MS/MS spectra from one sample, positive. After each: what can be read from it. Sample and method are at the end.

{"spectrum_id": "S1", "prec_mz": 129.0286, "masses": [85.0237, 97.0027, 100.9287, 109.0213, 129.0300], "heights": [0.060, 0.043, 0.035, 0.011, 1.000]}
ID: Reads as inorganic or metal-containing ion. This scan alone may not settle the call. It comes off at 950 s.

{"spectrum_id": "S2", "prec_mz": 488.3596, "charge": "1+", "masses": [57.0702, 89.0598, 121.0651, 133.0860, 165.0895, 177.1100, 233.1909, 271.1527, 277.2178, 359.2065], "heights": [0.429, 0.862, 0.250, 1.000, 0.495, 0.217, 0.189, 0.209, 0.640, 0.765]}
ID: [M+NH4]+ of C26H46O7, probably CC(C)(C)CC(C)(C)c1ccc(OCCOCCOCCOCCOCCOCCO)cc1. It comes off at 993 s.
Peak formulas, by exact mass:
- 57.0702 C4H9+ (piece *C(C)(C)C)
- 121.0651 C8H9O+
- 233.1909 C16H25O+ (piece *CCOc1ccc(C(C)(C)CC(C)(C)C)cc1)
- 271.1527 C14H23O5+
- 359.2065 C18H31O7+ (piece *c1ccc(OCCOCCOCCOCCOCCOCCO)cc1)
Possible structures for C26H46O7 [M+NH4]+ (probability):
- CC(C)(C)CC(C)(C)c1ccc(OCCOCCOCCOCCOCCOCCO)cc1, p=76%
- something else, p=24%

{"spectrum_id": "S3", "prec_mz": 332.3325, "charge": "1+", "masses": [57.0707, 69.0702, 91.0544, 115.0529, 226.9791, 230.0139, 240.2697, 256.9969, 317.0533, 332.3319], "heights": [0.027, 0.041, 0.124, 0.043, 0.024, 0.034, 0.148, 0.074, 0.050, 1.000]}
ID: [M]+ of C23H42N; probably Benzyl-dimethyl-tetradecylammonium, CCCCCCCCCCCCCC[N+](C)(C)Cc1ccccc1 or a near isomer. It comes off at 989 s.
Peak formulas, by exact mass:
- 57.0707 C4H9+
- 69.0702 C5H9+
- 91.0544 C7H7+
- 240.2697 C16H34N+ (C7H8 lost)
- 332.3319 precursor
Possible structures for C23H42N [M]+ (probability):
- Benzyl-dimethyl-tetradecylammonium, CCCCCCCCCCCCCC[N+](C)(C)Cc1ccccc1, p=38%
- something else, p=62%

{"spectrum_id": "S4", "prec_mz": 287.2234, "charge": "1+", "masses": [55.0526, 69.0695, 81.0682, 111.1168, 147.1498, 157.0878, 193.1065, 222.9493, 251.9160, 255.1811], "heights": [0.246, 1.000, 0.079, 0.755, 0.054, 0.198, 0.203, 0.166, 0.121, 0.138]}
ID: C16H31O4+; most likely C16H30O4 as [M+H]+. No structure assigned. This scan alone may not settle the call. It comes off at 984 s.
Peak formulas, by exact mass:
- 69.0695 C5H9+
- 111.1168 C8H15+
Possible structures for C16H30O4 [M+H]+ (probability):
- 2,2,4-Trimethyl-1,3-pentadienol diisobutyrate, CC(C)C(=O)OCC(C)(C)C(OC(=O)C(C)C)C(C)C, p=13%
- something else, p=87%

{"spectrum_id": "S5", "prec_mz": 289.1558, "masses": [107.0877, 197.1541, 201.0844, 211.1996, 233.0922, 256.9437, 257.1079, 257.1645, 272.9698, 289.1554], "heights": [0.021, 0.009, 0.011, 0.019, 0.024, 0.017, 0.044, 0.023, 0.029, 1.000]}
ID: Composition C12H27NaO4P+; not identified further. Another ion of the same compound would help confirm this. It comes off at 939 s.

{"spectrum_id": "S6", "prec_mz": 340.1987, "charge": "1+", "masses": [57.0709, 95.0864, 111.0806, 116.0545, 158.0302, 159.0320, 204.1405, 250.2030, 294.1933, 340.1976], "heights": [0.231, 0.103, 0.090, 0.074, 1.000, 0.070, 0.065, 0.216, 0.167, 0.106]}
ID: Losses from the precursor: CH2O2 to 294.1933. It comes off at 970 s.

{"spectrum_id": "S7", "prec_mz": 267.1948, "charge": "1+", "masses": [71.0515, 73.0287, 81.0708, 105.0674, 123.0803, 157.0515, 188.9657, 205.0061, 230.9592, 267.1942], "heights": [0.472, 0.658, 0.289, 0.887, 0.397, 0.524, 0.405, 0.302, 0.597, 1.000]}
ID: Ion formula probably C16H27O3+. The call may need more than this one scan. Some main peaks are unassigned, so the spectrum may be mixed. It comes off at 914 s.

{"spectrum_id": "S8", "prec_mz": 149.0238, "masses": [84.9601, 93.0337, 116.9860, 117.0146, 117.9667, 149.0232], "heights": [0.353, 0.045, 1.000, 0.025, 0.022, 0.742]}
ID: Ion formula probably C8H5O3+. Some main peaks are unassigned, so the spectrum may be mixed. It comes off at 941 s.

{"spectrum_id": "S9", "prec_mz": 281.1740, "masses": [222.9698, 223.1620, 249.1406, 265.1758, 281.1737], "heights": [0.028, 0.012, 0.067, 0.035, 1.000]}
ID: Ion formula probably C16H25O4+. This scan alone may not settle the call. It comes off at 937 s.

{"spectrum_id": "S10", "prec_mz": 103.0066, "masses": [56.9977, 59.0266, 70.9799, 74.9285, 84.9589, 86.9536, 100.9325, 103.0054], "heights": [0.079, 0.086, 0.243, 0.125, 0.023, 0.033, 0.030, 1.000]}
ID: Reads as inorganic or metal-containing ion. This scan alone may not settle the call. It comes off at 917 s.

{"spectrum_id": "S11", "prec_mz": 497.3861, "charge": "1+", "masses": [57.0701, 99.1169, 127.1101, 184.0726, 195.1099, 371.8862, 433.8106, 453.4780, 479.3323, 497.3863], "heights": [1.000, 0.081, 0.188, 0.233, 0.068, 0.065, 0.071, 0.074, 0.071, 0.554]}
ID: Ion formula probably C29H53O6+. It comes off at 986 s.
Peak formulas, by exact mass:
- 57.0701 C4H9+
- 99.1169 C7H15+
- 184.0726 C9H12O4+•
- 497.3863 precursor

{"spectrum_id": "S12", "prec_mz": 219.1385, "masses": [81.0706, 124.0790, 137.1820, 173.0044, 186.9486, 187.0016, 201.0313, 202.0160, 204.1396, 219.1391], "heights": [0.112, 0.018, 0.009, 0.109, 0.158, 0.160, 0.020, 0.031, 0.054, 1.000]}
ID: Ion formula probably C14H19O2+. This scan alone may not settle the call. It comes off at 918 s.

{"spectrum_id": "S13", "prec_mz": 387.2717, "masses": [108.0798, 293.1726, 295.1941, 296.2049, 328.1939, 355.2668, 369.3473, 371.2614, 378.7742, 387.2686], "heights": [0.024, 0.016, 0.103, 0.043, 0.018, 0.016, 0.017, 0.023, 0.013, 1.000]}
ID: Ion formula probably C19H40NaO6+. Another ion of the same compound would help confirm this. It comes off at 958 s.

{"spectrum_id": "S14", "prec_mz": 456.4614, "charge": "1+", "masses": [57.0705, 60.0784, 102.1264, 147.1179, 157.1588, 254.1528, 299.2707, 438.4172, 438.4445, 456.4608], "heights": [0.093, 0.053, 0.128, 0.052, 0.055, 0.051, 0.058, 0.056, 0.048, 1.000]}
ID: Unknown. It comes off at 987 s.

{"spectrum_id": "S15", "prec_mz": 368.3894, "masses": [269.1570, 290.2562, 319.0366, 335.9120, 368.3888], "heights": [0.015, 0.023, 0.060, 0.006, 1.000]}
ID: Ion formula probably C24H50NO+. It comes off at 935 s.

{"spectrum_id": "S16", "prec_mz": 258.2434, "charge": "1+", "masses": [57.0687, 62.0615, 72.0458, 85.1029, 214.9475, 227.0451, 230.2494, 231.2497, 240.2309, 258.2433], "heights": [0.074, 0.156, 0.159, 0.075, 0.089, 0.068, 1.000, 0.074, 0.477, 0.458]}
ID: Ion formula probably C15H32NO2+. This scan alone may not settle the call. It comes off at 993 s.
Peak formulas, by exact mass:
- 57.0687 C4H9+
- 230.2494 C14H32NO+ (CO lost)
- 240.2309 C15H30NO+ (H2O lost)
- 258.2433 precursor
Possible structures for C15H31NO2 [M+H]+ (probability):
- tradecamide, CN(C)C(=O)CCCCCCCCCCCCO, p=7%
- N-decyl-4-hydroxypentanamide, CCCCCCCCCCNC(=O)CCC(C)O, p=3%
- something else, p=90%

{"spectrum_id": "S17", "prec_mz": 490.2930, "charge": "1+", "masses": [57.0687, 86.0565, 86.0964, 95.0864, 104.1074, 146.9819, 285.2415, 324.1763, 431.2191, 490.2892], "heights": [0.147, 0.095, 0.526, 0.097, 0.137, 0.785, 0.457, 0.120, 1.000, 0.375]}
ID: A weak lead: LPC 14:0, C22H46NO7P, [M+Na]+. It comes off at 990 s.
Peak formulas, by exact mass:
- 57.0687 C4H9+
- 86.0964 C5H12N+
- 95.0864 C7H11+
- 104.1074 C5H14NO+
- 146.9819 C2H5NaO4P+
- 285.2415 C17H33O3+
- 431.2191 C19H37NaO7P+ (C3H9N lost)
- 490.2892 precursor

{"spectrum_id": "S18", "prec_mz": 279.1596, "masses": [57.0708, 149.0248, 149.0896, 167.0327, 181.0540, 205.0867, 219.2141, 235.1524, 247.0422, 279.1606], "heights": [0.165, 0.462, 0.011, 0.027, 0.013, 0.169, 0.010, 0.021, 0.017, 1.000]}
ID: Composition C16H23O4+; not identified further. This scan alone may not settle the call. It comes off at 940 s.

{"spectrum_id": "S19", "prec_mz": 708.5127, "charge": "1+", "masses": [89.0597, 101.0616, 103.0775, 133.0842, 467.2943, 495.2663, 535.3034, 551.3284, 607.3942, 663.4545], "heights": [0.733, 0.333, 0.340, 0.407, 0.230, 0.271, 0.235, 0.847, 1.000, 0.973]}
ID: Losses from the precursor: C2H7N to 663.4545. It comes off at 977 s.

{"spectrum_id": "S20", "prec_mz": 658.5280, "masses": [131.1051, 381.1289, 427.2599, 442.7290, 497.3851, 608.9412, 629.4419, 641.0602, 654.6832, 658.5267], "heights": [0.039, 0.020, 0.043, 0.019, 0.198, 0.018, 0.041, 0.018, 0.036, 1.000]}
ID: Ion formula probably C37H72NO8+. It comes off at 976 s.
Peak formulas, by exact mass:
- 497.3851 C29H53O6+
- 658.5267 precursor
Possible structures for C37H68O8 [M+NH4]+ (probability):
- CCCCC(CC)C(=O)OCC(COC(=O)C(CC)CCCC)(COC(=O)C(CC)CCCC)COC(=O)C(CC)CCCC, p=47%
- something else, p=53%

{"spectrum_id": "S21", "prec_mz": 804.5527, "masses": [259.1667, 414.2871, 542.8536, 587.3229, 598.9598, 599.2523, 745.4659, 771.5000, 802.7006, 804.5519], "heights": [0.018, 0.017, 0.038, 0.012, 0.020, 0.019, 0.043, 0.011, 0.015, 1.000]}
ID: Composition C44H80NNaO8P+; not identified further. This scan alone may not settle the call. It comes off at 952 s.

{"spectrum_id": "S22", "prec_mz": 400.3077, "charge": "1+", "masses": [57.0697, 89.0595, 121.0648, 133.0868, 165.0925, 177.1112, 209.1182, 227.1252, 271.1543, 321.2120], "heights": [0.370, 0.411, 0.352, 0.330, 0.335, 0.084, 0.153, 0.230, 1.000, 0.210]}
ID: [M+NH4]+ of C22H38O5, probably Triton X-45(n=4), CC(C)(C)CC(C)(C)c1ccc(OCCOCCOCCOCCO)cc1. It comes off at 989 s.
Peak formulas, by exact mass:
- 57.0697 C4H9+ (piece *C(C)(C)C)
- 121.0648 C8H9O+
- 209.1182 C12H17O3+
- 271.1543 C14H23O5+ (piece *c1ccc(OCCOCCOCCOCCO)cc1)
Possible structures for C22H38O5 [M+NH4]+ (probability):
- Triton X-45(n=4), CC(C)(C)CC(C)(C)c1ccc(OCCOCCOCCOCCO)cc1, p=77%
- something else, p=23%

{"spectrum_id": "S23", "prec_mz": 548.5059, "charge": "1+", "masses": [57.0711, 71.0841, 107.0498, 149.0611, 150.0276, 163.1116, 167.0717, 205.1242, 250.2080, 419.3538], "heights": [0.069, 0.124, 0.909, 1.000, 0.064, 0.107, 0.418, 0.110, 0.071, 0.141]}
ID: Unknown. It comes off at 984 s.

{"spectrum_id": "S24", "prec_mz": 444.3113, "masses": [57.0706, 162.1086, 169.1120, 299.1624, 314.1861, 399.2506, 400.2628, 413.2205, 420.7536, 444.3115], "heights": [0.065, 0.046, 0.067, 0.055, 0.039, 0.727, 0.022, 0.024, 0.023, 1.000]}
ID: C20H47NO7P+; most likely C20H43O7P as [M+NH4]+. No structure assigned. This scan alone may not settle the call. It comes off at 967 s.
Peak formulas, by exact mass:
- 57.0706 C4H9+
- 299.1624 C12H28O6P+
- 399.2506 C18H40O7P+ (C2H7N lost)
- 444.3115 precursor

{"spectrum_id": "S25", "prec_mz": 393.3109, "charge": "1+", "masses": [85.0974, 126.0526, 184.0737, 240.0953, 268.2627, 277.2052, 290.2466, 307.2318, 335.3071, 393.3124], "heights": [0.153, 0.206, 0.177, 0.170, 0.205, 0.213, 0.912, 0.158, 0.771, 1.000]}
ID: Ranked ion formulas (unconfirmed): C23H41N2O3+ (49% of fragment height). It comes off at 982 s.

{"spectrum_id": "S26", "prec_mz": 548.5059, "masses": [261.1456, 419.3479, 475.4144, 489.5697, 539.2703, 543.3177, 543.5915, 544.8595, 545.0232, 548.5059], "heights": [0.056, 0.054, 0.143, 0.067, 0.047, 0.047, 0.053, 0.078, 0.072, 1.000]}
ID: Composition C35H66NO3+; not identified further. This scan alone may not settle the call. It comes off at 918 s.

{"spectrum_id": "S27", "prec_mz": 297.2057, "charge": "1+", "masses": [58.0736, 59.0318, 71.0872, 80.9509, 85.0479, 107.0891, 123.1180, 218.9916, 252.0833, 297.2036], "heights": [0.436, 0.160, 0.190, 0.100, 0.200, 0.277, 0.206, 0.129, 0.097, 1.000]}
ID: Ion formula probably C15H30NaO4+. Another ion of the same compound would help confirm this. Some main peaks are unassigned, so the spectrum may be mixed. It comes off at 976 s.

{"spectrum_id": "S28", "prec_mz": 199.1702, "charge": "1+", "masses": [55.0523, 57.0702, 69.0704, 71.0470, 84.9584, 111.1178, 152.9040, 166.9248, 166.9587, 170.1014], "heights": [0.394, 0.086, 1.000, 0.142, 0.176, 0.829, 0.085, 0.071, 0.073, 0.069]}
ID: Composition C12H23O2+; not identified further. This scan alone may not settle the call. It comes off at 982 s.
Peak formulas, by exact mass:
- 57.0702 C4H9+
- 69.0704 C5H9+
- 111.1178 C8H15+ (C4H8O2 lost)
Possible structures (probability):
- CC(C)C(=O)OCC(C)(C)C(O)C(C)C as [M+H-H2O]+, p=14%
- (1-hydroxy-2,2,4-trimethylpentan-3-yl) 2-methylpropanoate, CC(C)C(=O)OC(C(C)C)C(C)(C)CO as [M+H-H2O]+, p=6%
- [(Z)-oct-5-enyl] 2-methylpropanoate, CCC=CCCCCOC(=O)C(C)C as [M+H]+, p=4%
- something else, p=76%

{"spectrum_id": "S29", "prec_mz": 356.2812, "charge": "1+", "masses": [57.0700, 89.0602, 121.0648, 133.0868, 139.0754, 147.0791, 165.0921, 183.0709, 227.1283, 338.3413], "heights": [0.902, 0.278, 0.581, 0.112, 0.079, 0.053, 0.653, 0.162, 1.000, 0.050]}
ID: [M+NH4]+ of C20H34O4, probably CC(C)(C)CC(C)(C)c1ccc(OCCOCCOCCO)cc1. Class: Benzene and substituted derivatives. It comes off at 987 s.
Peak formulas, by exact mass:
- 57.0700 C4H9+ (piece *C(C)(C)C)
- 121.0648 C8H9O+
- 139.0754 C8H11O2+
- 165.0921 C10H13O2+
- 227.1283 C12H19O4+ (piece *c1ccc(OCCOCCOCCO)cc1)
Possible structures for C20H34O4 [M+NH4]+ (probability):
- CC(C)(C)CC(C)(C)c1ccc(OCCOCCOCCO)cc1, p=72%
- something else, p=28%

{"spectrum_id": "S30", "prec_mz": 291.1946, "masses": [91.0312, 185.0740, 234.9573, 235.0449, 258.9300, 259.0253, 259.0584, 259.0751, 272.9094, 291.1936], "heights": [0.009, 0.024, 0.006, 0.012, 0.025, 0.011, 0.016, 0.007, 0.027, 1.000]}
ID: Ion formula probably C18H27O3+. This scan alone may not settle the call. It comes off at 943 s.

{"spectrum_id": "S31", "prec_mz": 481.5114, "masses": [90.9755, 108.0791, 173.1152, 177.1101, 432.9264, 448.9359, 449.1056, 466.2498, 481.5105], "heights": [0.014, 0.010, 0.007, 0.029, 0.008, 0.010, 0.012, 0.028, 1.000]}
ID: Ion formula probably C31H65N2O+. This scan alone may not settle the call. It comes off at 950 s.

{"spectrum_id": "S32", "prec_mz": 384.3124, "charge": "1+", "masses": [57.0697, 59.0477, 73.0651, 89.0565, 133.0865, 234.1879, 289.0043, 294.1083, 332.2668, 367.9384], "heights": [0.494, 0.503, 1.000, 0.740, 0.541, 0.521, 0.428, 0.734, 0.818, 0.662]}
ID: Ion formula probably C22H42NO4+. Some main peaks are unassigned, so the spectrum may be mixed. It comes off at 988 s.

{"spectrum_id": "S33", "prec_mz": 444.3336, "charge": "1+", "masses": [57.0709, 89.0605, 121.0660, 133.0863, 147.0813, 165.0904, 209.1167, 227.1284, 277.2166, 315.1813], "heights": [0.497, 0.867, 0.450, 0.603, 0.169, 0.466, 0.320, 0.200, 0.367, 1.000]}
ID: [M+NH4]+ of C24H42O6, probably CC(C)(C)CC(C)(C)c1ccc(OCCOCCOCCOCCOCCO)cc1. Class: Benzene and substituted derivatives. It comes off at 992 s.
Peak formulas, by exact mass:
- 57.0709 C4H9+ (piece *C(C)(C)C)
- 121.0660 C8H9O+
- 147.0813 C10H11O+
- 165.0904 C10H13O2+
- 209.1167 C12H17O3+
- 227.1284 C12H19O4+
- 315.1813 C16H27O6+ (piece *c1ccc(OCCOCCOCCOCCOCCO)cc1)
Possible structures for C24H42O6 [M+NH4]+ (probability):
- CC(C)(C)CC(C)(C)c1ccc(OCCOCCOCCOCCOCCO)cc1, p=76%
- something else, p=24%

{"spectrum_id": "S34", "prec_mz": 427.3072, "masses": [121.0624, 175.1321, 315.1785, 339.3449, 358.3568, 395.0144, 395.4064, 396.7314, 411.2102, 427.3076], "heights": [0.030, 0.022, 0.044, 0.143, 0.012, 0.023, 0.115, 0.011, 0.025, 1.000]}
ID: Composition C24H43O6+; not identified further. Another ion of the same compound would help confirm this. It comes off at 994 s.

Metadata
Source: Mus musculus
Instrument: 6545 Q-TOF LC/MS
Study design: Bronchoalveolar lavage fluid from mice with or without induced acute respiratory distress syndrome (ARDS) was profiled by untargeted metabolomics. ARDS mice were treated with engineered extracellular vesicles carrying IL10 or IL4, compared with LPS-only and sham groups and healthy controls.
Run details: health: healthy; treatment: untreated; latitude and longitude as deposited: 40.00 N, 83.02 W; material: bronchoalveolar lavage fluid; extract: chloroform-methanol-water (1:3:1)
Study: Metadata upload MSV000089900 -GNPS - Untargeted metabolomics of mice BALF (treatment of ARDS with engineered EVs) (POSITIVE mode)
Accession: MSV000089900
